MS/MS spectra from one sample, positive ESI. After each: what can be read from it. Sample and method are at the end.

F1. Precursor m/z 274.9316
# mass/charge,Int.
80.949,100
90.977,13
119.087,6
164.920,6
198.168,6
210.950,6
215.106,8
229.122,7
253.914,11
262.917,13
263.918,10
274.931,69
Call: Likely inorganic or metal-containing ion. Observed at 38 s.

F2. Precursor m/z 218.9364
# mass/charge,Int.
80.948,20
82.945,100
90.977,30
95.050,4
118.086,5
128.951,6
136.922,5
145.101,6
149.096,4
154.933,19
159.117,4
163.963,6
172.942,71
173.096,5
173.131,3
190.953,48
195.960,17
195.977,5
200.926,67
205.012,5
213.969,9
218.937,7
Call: Likely inorganic or metal-containing ion. Observed at 38 s.

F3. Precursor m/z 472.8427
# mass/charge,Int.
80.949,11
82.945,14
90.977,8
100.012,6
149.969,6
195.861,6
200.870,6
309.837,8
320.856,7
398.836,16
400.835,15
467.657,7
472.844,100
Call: Likely inorganic or metal-containing ion. Observed at 39 s.

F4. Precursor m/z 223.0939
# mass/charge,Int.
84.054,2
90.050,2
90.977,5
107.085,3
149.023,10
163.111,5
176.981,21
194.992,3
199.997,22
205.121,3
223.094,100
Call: Tentative composition C10H16NaO4+. Observed at 188 s.

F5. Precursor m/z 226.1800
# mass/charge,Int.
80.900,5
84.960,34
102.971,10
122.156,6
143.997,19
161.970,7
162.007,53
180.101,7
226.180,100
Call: Tentative composition C13H24NO2+. A better scan would help confirm this. Much of the strong signal is not assigned to this ion. Observed at 200 s.

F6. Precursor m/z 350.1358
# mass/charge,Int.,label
144.081,16,C10H10N+
146.097,1,C10H12N+
157.026,1,C8H6NaO2+
161.060,1,
185.045,2,
211.076,1,
268.133,23,C17H18NO2+ (loss of C2H3NaO2)
290.115,10,
350.136,100,precursor
Call: [M+Na]+ of C19H21NO4, probably 6-Monoacetylmorphine, CC(=O)OC1C=CC2C3Cc4ccc(O)c5c4C2(CCN3C)C1O5. Observed at 201 s.
Ranked candidates for C19H21NO4 [M+Na]+: 6-Monoacetylmorphine, CC(=O)OC1C=CC2C3Cc4ccc(O)c5c4C2(CCN3C)C1O5, p=0.78 | none of these, p=0.22

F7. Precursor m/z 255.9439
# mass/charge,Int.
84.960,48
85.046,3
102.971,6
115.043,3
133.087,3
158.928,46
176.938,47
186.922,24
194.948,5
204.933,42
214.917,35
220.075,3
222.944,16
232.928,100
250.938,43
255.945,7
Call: Likely inorganic or metal-containing ion. Observed at 235 s.

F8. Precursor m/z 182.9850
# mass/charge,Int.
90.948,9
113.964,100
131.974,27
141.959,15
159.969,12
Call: Likely inorganic or metal-containing ion. Observed at 239 s.

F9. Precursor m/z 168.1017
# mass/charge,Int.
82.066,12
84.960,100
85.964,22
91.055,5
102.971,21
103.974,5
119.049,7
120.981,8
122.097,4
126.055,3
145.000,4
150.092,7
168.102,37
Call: Ion formula C9H14NO2+; adduct and structure open. Much of the strong signal is not assigned to this ion. Observed at 239 s.

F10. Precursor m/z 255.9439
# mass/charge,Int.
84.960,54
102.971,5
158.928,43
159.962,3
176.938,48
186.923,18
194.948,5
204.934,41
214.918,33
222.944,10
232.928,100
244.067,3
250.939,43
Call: Likely inorganic or metal-containing ion. Observed at 275 s.

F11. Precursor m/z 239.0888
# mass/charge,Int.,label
91.055,25,C7H7+
106.066,1,
181.101,2,
198.128,13,
239.089,100,precursor
Call: Tentative composition C10H16NaO5+. Another ion of the same compound would help confirm this. Observed at 276 s.

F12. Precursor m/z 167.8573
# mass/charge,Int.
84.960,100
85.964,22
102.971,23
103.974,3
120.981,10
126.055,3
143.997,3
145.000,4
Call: Likely inorganic or metal-containing ion. Observed at 288 s.

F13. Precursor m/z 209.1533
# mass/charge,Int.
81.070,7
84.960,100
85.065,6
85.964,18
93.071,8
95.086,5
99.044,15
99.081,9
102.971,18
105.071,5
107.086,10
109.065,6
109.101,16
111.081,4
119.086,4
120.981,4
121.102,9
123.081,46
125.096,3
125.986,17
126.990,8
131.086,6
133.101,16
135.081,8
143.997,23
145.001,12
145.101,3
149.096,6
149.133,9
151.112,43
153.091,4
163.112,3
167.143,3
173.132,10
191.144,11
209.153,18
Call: Ion formula C13H21O2+; adduct and structure open. Another ion of the same compound would help confirm this. Much of the strong signal is not assigned to this ion. Observed at 289 s.

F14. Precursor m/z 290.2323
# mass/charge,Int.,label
85.065,6,C5H9O+
90.977,3,
99.045,5,C5H7O2+
99.081,3,
109.101,36,C8H13+
121.101,4,
123.080,11,C8H11O+
125.096,4,C8H13O+
127.076,4,C7H11O2+
127.112,30,C8H15O+
133.101,7,C10H13+
149.133,4,C11H17+
151.112,17,C10H15O+
167.143,3,
168.102,11,
169.122,3,
173.132,9,C13H17+
191.143,13,C13H19O+ (loss of C2H13NO3)
209.154,71,C13H21O2+ (loss of C2H11NO2)
227.164,100,C13H23O3+ (loss of C2H9NO)
248.902,4,
Call: Tentative composition C15H32NO4+. Observed at 290 s.

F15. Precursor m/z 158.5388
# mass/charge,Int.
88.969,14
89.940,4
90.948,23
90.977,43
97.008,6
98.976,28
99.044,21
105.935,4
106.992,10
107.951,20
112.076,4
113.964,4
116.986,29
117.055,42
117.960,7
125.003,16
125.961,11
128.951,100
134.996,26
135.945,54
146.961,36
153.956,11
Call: Likely inorganic or metal-containing ion. Observed at 297 s.

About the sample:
MS platform: Q Exactive
Material: 25 xenobiotic standards
Run type: standard
Data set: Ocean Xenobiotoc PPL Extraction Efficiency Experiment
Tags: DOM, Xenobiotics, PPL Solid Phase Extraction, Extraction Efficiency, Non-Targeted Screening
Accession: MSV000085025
